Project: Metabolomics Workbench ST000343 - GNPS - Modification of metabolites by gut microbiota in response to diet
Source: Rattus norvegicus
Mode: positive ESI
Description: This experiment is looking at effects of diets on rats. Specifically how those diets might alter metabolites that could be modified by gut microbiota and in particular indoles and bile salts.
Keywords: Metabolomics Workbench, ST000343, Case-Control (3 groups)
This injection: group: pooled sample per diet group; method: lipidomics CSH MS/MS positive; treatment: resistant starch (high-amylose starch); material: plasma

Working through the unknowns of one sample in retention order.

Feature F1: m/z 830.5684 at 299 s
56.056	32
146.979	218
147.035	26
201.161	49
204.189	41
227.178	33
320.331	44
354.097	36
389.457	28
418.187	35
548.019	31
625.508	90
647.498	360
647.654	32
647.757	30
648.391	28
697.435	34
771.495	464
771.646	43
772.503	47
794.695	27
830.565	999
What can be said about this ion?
Ion formula probably C46H82NNaO8P+.

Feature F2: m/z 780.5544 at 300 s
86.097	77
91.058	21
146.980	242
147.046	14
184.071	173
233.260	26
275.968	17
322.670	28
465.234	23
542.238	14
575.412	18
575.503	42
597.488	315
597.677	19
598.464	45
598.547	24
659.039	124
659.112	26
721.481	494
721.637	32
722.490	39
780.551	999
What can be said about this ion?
Probably PC 36:5, C44H79NO8P, as [M]+. This scan alone may not settle the call.
Peak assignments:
  780.551 C44H79NO8P+ precursor
  721.481 C41H70O8P+
  575.503 C37H67O4+
  86.097 C5H12N+

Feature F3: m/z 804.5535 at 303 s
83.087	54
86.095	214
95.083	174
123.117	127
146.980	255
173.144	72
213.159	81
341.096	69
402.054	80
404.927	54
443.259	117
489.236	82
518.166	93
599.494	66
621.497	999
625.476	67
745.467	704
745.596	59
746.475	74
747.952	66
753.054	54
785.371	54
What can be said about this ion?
Probably PC 36:4, C44H80NO8P, as [M+Na]+.
Peak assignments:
  489.236 C25H39NaO6P+
  123.117 C9H15+

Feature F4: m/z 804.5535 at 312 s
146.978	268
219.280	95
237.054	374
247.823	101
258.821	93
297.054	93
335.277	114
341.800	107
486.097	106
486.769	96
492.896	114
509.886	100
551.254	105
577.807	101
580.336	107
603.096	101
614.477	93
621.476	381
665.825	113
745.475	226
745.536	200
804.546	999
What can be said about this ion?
Ion formula probably C44H80NNaO8P+. This scan alone may not settle the call.

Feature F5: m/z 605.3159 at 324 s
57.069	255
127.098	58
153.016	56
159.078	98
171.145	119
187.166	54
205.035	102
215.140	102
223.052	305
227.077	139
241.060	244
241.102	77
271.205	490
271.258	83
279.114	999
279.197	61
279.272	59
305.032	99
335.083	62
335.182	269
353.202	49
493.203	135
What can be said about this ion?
Likely Bis (2,4-di-tert-butylphenyl) pentaerythritol diphosphite, CC(C)(C)c1ccc(OP2OCC3(CO2)COP(Oc2ccc(C(C)(C)C)cc2C(C)(C)C)OC3)c(C(C)(C)C)c1 or a close isomer (C33H50O6P2, [M+H]+).

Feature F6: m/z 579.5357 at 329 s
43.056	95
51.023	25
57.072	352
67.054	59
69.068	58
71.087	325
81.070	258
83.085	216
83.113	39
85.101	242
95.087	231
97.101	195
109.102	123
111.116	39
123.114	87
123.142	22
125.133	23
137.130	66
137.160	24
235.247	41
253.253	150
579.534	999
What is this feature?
Ion formula probably C37H71O4+. This scan alone may not settle the call.

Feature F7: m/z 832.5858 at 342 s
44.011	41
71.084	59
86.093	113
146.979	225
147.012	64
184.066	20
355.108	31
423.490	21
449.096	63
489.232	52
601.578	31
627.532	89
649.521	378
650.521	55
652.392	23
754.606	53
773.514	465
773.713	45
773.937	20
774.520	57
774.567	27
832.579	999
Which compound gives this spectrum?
Ion formula probably C46H84NNaO8P+. This scan alone may not settle the call.

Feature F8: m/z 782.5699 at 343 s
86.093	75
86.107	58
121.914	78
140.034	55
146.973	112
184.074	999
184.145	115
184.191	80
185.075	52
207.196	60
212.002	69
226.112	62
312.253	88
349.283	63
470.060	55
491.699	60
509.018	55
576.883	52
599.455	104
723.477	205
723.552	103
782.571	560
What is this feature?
Probably PC 36:4, C44H80NO8P, as [M+H]+.
Peak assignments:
  782.571 C44H81NO8P+ precursor
  723.552 C42H78NO6P+•
  312.253 C18H34NO3+
  184.074 C12H10NO+
  140.034 C6H6NO3+

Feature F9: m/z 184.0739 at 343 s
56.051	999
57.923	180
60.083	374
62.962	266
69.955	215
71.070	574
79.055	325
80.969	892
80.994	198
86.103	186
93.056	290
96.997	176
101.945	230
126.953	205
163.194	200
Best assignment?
Ion formula probably C5H15NO4P+. This scan alone may not settle the call. Some main peaks are unassigned, so the spectrum may be mixed.

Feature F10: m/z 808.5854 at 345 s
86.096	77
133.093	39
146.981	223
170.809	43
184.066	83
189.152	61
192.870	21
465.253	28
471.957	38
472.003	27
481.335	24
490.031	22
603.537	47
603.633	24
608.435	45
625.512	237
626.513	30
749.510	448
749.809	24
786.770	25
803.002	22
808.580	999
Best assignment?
Ion formula probably C46H83NO8P+. This scan alone may not settle the call.

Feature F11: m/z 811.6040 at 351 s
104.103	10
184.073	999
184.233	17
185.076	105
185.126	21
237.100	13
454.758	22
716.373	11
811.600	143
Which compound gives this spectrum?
[M+H]+ of PC 38:4, C46H84NO8P. The selected precursor is its M+1 isotope peak.

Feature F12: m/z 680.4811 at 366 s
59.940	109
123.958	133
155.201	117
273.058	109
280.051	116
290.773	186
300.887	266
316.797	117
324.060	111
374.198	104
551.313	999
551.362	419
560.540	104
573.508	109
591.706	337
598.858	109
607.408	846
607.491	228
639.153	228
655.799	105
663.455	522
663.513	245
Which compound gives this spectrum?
Ion formula probably C42H67NO4P+. This scan alone may not settle the call. Some main peaks are unassigned, so the spectrum may be mixed.

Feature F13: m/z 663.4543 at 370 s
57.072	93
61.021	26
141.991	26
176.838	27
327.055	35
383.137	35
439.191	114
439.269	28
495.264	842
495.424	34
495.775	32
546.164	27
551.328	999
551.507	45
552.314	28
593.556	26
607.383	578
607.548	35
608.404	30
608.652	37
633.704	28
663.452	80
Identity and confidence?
Likely Tris(2,4-di-tert-butylphenyl)phosphate, CC(C)(C)c1ccc(OP(=O)(Oc2ccc(C(C)(C)C)cc2C(C)(C)C)Oc2ccc(C(C)(C)C)cc2C(C)(C)C)c(C(C)(C)C)c1 (C42H63O4P, [M+H]+). This scan alone may not settle the call.
Peak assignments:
  663.452 C42H64O4P+ precursor
  551.328 C34H48O4P+
  495.264 C30H40O4P+
Structure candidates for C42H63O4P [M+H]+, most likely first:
  Tris(2,4-di-tert-butylphenyl)phosphate, CC(C)(C)c1ccc(OP(=O)(Oc2ccc(C(C)(C)C)cc2C(C)(C)C)Oc2ccc(C(C)(C)C)cc2C(C)(C)C)c(C(C)(C)C)c1, p=0.74
  tris(3,5-ditert-butylphenyl) phosphate, CC(C)(C)c1cc(OP(=O)(Oc2cc(C(C)(C)C)cc(C(C)(C)C)c2)Oc2cc(C(C)(C)C)cc(C(C)(C)C)c2)cc(C(C)(C)C)c1, p=0.04
  something else, p=0.22

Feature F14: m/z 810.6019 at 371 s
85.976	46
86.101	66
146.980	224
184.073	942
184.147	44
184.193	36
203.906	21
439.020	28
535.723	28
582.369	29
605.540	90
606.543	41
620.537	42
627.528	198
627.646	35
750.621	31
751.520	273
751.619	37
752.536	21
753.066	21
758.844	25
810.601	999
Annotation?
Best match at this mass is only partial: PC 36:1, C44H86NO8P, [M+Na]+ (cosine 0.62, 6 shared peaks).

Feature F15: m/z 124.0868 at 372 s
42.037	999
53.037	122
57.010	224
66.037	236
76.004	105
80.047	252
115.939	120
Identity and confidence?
Ion C6H10N3+, likely [M+H]+ of C6H9N3; structure open. Some main peaks are unassigned, so the spectrum may be mixed.

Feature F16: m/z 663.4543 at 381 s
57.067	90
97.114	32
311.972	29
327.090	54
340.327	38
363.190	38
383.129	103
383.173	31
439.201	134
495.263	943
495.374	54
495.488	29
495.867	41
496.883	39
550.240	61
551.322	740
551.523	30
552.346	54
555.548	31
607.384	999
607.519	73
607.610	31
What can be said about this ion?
The ion is C42H64O4P+. This scan alone may not settle the call. Some main peaks are unassigned, so the spectrum may be mixed.

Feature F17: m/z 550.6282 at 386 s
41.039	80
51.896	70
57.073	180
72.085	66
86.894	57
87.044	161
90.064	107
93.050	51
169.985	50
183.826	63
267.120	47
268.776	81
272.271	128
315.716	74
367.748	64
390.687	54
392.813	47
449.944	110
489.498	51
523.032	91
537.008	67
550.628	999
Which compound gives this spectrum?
Small ions: 87.044 C4H7O2+, 41.039 C3H5+.

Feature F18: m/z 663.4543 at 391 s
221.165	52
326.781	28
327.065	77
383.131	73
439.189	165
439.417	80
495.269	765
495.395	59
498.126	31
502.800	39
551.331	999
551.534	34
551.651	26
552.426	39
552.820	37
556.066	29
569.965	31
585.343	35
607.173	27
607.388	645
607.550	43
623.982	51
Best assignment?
The ion is C42H64O4P+. This scan alone may not settle the call.

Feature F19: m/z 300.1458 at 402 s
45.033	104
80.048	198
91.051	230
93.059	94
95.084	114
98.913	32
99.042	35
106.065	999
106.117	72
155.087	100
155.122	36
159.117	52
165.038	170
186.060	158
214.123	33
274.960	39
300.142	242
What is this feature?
Small ions: 106.065 C7H8N+, 45.033 C2H5O+.

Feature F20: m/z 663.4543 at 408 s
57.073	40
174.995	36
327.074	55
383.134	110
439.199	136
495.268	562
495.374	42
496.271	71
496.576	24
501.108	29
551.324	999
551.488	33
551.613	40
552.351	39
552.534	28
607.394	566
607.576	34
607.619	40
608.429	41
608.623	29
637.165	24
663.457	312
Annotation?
The ion is C42H64O4P+. This scan alone may not settle the call.

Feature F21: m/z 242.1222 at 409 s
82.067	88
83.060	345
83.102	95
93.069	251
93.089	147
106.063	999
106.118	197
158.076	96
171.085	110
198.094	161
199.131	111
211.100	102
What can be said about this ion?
Small ions: 93.069 C7H9+, 83.060 C4H7N2+.

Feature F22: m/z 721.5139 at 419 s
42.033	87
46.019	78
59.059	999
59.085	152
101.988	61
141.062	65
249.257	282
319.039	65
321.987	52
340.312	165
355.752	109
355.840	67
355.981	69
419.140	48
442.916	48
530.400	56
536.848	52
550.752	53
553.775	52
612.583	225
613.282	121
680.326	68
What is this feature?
Small ions: 59.085 C4H11+, 42.033 C2H4N+.
